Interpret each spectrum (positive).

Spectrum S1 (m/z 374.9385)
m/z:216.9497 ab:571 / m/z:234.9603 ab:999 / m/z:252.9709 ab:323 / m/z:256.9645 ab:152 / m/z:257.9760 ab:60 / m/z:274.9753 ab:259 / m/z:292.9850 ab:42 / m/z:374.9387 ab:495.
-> Likely inorganic or metal-containing ion.

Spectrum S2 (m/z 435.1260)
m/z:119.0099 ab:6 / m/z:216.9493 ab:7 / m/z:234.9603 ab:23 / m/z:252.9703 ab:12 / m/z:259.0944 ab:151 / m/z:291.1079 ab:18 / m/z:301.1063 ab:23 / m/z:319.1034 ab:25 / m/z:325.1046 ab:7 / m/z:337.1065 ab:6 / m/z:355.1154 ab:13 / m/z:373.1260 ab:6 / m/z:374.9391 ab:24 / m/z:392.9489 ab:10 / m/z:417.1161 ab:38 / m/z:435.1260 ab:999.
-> C19H24NaO10+; most likely C19H24O10 as [M+Na]+. No structure assigned.
Peak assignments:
- 119.0099 C5H4NaO2+
- 259.0944 C13H16NaO4+
- 291.1079 C12H19O8+
- 301.1063 C17H17O5+
- 319.1034 C13H19O9+
- 325.1046 C17H18NaO5+
- 355.1154 C18H20NaO6+
- 373.1260 C18H22NaO7+
- 417.1161 C19H22NaO9+
- 435.1260 C19H24NaO10+ (precursor)

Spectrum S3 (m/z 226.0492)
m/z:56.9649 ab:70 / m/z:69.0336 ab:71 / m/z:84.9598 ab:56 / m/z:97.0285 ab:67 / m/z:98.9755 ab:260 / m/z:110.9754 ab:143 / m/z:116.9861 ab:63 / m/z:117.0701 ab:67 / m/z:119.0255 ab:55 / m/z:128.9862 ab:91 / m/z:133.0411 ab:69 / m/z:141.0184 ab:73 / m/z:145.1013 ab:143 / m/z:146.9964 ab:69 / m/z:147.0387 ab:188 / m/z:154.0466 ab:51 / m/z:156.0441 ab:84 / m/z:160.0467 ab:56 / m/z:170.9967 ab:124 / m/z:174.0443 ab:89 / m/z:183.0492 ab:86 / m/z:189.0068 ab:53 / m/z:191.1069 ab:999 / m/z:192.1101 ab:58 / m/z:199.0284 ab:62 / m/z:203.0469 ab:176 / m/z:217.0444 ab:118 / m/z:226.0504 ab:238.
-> By mass alone: 117.0701 C9H9+, 97.0285 C5H5O2+, 69.0336 C4H5O+. No formula scored well. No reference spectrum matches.
